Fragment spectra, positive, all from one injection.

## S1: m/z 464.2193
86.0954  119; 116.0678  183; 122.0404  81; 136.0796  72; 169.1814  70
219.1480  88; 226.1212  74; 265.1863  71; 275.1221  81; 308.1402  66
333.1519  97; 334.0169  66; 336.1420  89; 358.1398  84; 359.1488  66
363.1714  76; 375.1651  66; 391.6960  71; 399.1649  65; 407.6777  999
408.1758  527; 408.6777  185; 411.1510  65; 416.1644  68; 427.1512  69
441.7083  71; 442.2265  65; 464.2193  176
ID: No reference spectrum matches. Formula: undetermined. Low-mass fragments fit 86.0954 C5H12N+. Observed at 4.4 min.

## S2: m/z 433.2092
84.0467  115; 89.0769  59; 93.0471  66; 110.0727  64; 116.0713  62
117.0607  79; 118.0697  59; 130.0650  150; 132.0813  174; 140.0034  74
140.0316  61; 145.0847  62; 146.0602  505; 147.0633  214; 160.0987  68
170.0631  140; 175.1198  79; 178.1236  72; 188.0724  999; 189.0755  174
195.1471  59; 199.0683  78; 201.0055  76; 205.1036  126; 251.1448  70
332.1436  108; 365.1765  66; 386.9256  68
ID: Tentative composition C21H29N4O6+. Observed at 2.5 min.

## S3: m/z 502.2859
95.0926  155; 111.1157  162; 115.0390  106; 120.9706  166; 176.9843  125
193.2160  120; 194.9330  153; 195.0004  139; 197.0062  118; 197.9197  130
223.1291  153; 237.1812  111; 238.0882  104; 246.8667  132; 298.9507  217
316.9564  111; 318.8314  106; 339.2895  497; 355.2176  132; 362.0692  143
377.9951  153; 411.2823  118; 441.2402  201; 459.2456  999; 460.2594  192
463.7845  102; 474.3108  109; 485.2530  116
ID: Tentative composition C23H46NNaO7P+. This scan alone may not settle the call. Observed at 6.9 min.

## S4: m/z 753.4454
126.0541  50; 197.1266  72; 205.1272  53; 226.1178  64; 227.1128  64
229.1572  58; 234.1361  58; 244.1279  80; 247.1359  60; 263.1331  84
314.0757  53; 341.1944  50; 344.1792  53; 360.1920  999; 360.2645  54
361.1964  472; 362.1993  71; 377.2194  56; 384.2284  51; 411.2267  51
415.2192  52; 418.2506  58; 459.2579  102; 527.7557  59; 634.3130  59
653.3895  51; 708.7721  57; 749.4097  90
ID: Tentative composition C35H61N8O10+. This spectrum alone may not be enough to confirm it. Estimated probability 0.58. Observed at 4.5 min.
Peak formulas, by exact mass: 653.3895 C31H53N6O9+ | 263.1331 C9H19N4O5+ | 229.1572 C16H21O+ | 226.1178 C10H16N3O3+ | 126.0541 C6H8NO2+

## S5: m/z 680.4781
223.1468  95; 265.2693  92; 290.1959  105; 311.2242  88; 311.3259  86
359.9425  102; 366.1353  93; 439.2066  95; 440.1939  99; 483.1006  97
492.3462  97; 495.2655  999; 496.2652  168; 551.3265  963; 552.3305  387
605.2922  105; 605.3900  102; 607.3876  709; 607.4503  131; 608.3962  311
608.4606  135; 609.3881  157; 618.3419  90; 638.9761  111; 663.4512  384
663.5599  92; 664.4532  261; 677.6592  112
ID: [M+NH4]+ of C42H63O4P; probably Tris(2,4-di-tert-butylphenyl)phosphate, CC(C)(C)c1ccc(OP(=O)(Oc2ccc(C(C)(C)C)cc2C(C)(C)C)Oc2ccc(C(C)(C)C)cc2C(C)(C)C)c(C(C)(C)C)c1 or a near isomer. Estimated probability 0.81. Observed at 9.0 min.
Peak formulas, by exact mass: 663.4512 C42H64O4P+ (loss of NH3) | 607.3876 C38H56O4P+ (loss of C4H11N) | 551.3265 C34H48O4P+ | 495.2655 C30H40O4P+ | 440.1939 C25H31NO4P+
Structure candidates for C42H63O4P [M+NH4]+, most likely first: 0.41 Tris(2,4-di-tert-butylphenyl)phosphate, CC(C)(C)c1ccc(OP(=O)(Oc2ccc(C(C)(C)C)cc2C(C)(C)C)Oc2ccc(C(C)(C)C)cc2C(C)(C)C)c(C(C)(C)C)c1 | 0.59 none of these

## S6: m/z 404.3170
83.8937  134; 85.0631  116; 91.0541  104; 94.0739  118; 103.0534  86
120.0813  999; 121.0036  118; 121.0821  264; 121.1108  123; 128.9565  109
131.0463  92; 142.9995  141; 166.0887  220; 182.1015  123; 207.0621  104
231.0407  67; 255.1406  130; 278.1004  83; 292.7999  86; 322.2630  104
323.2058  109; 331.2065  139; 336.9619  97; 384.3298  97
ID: [M+H]+ of C25H41NO3; a weak lead is Phe-C16:0, CCCCCCCCCCCCCCCC(=O)NC(Cc1ccccc1)C(=O)O or something close to it. Much of the strong signal is not assigned to this ion. Observed at 8.8 min.

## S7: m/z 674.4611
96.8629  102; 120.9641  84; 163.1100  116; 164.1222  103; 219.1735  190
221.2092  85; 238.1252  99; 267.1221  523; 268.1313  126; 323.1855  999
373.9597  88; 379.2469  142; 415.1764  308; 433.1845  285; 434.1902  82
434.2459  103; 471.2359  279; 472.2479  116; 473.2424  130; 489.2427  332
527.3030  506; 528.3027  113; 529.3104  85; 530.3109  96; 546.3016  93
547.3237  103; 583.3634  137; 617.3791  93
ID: Tentative composition C39H64NO8+. This ion alone may not settle the call. Estimated probability 0.71. Observed at 8.6 min.
Peak formulas, by exact mass: 547.3237 C31H47O8+ | 546.3016 C30H44NO8+ | 530.3109 C30H44NO7+ | 489.2427 C27H37O8+ | 433.1845 C23H29O8+ | 379.2469 C22H35O5+ | 323.1855 C18H27O5+ | 268.1313 C17H18NO2+ | 267.1221 C14H19O5+ | 219.1735 C15H23O+ | 163.1100 C11H15O+

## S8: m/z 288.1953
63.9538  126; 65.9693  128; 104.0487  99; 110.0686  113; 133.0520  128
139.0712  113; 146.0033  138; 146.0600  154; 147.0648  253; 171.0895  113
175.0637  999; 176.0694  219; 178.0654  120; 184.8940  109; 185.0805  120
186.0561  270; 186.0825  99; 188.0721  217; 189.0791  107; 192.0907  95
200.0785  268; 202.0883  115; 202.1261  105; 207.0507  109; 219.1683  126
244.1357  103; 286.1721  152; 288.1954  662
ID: Composition C18H26NO2+; not identified further. Observed at 9.3 min.

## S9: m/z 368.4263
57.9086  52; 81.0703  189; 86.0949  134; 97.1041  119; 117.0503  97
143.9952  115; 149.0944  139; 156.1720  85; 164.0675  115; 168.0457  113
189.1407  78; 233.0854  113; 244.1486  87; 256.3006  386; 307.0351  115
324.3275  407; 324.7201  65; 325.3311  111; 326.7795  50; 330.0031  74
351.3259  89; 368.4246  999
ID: Tentative composition C25H54N+. Observed at 8.3 min.

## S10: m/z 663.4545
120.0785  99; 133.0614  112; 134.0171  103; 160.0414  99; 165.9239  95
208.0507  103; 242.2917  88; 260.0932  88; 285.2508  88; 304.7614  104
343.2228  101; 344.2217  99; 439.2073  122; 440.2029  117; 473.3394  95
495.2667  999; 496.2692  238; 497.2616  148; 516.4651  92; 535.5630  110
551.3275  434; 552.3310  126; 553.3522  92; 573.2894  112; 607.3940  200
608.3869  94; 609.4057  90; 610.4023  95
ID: C42H64O4P+; most likely C42H63O4P as [M+H]+. No structure assigned. Class: Organic phosphoric acids and derivatives. Estimated probability 0.81. Observed at 7.9 min.
Peak formulas, by exact mass: 609.4057 C38H58O4P+ (loss of C4H6) | 607.3940 C38H56O4P+ (loss of C4H8) | 551.3275 C34H48O4P+ | 495.2667 C30H40O4P+
Structure candidates for C42H63O4P [M+H]+, most likely first: 0.43 Tris(2,4-di-tert-butylphenyl)phosphate, CC(C)(C)c1ccc(OP(=O)(Oc2ccc(C(C)(C)C)cc2C(C)(C)C)Oc2ccc(C(C)(C)C)cc2C(C)(C)C)c(C(C)(C)C)c1 | 0.06 tris(2,6-ditert-butylphenyl) phosphate, CC(C)(C)c1cccc(C(C)(C)C)c1OP(=O)(Oc1c(C(C)(C)C)cccc1C(C)(C)C)Oc1c(C(C)(C)C)cccc1C(C)(C)C | 0.51 none of these

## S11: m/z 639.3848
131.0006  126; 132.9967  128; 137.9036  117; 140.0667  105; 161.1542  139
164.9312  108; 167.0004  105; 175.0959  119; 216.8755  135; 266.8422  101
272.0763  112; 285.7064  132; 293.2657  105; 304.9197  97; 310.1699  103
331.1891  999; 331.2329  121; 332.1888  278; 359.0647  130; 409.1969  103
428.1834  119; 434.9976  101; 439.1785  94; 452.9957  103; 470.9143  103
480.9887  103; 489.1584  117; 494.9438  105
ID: Tentative composition C36H56NaO8+. This scan alone may not settle the call. Much of the strong signal is not assigned to this ion. Observed at 6.7 min.

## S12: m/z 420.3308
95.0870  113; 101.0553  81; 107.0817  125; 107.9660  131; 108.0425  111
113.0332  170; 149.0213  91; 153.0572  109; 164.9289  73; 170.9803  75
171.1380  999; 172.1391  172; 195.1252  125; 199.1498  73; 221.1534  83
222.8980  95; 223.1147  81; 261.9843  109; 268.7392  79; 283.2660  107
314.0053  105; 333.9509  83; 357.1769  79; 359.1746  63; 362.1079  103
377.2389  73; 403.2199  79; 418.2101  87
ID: Tentative composition C22H46NO6+. This scan alone may not settle the call. Observed at 8.6 min.

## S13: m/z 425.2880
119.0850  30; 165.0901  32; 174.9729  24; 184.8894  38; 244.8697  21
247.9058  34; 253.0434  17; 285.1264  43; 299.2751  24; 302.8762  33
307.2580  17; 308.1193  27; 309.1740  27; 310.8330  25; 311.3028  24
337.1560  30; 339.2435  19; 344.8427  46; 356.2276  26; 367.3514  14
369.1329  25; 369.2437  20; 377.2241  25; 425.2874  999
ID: Tentative composition C22H42NaO6+. This scan alone may not settle the call. Observed at 8.6 min.

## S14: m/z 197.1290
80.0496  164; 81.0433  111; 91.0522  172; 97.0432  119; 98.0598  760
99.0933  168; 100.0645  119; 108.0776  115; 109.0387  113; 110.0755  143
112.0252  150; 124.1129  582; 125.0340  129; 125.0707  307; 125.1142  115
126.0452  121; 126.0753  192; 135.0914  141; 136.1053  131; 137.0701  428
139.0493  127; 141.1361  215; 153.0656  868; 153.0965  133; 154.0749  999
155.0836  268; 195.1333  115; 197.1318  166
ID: C10H17N2O2+; most likely C10H16N2O2 as [M+H]+. No structure assigned. Estimated probability 0.81. Observed at 2.9 min.
Peak formulas, by exact mass: 153.0656 C7H9N2O2+ (loss of C3H8) | 139.0493 C6H7N2O2+ (loss of C4H10) | 137.0701 C7H9N2O+ (loss of C3H8O) | 135.0914 C8H11N2+ (loss of C2H6O2) | 125.0707 C6H9N2O+ (loss of C4H8O) | 125.0340 C5H5N2O2+ (loss of C5H12) | 124.1129 C8H14N+ (loss of C2H3NO2) | 109.0387 C5H5N2O+ (loss of C5H12O) | 98.0598 C5H8NO+ (loss of C5H9NO) | 81.0433 C4H5N2+ | 80.0496 C5H6N+

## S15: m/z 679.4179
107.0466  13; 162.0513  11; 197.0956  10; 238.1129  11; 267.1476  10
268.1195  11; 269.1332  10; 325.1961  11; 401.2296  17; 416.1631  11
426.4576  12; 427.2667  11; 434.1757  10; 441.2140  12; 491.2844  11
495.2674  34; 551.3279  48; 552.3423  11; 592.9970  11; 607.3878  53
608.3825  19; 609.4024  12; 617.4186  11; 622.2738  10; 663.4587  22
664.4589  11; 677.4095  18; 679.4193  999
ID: Tentative composition C39H60NaO8+. This ion alone may not settle the call. Observed at 8.5 min.

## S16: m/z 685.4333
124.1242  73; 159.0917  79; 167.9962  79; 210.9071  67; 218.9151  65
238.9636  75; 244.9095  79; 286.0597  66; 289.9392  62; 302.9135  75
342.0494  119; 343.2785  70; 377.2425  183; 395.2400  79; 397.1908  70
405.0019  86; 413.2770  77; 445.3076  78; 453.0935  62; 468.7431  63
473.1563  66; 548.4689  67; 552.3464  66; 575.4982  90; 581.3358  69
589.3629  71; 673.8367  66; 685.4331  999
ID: Composition C42H63NaO4P+; not identified further. This ion alone may not settle the call. Observed at 8.1 min.

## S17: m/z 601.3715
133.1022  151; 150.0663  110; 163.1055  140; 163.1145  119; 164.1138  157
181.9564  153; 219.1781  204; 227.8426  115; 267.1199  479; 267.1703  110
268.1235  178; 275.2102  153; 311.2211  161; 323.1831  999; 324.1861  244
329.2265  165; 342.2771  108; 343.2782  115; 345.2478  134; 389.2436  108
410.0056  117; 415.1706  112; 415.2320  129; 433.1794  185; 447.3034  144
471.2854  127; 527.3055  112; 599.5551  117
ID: Tentative composition C35H53O8+. This scan alone may not settle the call. Observed at 8.6 min.

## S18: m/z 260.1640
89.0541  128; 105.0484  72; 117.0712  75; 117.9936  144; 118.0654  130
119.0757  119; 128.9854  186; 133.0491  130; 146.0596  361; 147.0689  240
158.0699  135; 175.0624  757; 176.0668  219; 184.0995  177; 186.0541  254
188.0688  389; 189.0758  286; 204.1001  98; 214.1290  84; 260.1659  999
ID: [M+H]+ of C16H21NO2; a weak lead is 2-heptyl-3-hydroxy-4(1H)-Quinolone, CCCCCCCc1nc2ccccc2c(O)c1O or something close to it. Observed at 8.4 min.

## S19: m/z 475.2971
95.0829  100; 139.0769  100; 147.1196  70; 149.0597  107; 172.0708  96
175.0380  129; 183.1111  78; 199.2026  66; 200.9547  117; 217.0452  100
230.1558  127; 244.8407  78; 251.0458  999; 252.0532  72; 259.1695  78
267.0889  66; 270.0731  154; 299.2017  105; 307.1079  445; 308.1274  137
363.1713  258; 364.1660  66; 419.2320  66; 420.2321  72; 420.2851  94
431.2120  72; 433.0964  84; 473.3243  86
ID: Tentative composition C28H44O4P+. Estimated probability 0.83. Observed at 8.4 min.
Peak formulas, by exact mass: 419.2320 C24H36O4P+ (loss of C4H8) | 363.1713 C20H28O4P+ | 307.1079 C16H20O4P+ | 251.0458 C12H12O4P+
Structure candidates for C28H43O4P [M+H]+, most likely first: 0.29 CC(C)(C)CC(C)(C)c1ccc(OP(=O)(O)Oc2ccc(C(C)(C)CC(C)(C)C)cc2)cc1 | 0.15 bis(4-tert-butylphenyl) 2-ethylhexyl phosphate, CCCCC(CC)COP(=O)(Oc1ccc(C(C)(C)C)cc1)Oc1ccc(C(C)(C)C)cc1 | 0.09 bis(2,4-ditert-butylphenyl) hydrogen phosphate, CC(C)(C)c1ccc(OP(=O)(O)Oc2ccc(C(C)(C)C)cc2C(C)(C)C)c(C(C)(C)C)c1 | 0.06 bis(4-octylphenyl) hydrogen phosphate, CCCCCCCCc1ccc(OP(=O)(O)Oc2ccc(CCCCCCCC)cc2)cc1 | 0.41 none of these

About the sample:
Study organism: Homo sapiens
Acquired on: maXis
Preparation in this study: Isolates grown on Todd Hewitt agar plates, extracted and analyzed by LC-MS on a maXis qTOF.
Sample metadata: medium: Todd Hewitt agar; material: clinical isolate from cystic fibrosis patient
Data set: CF Strains Todd Hewitt Agar
MassIVE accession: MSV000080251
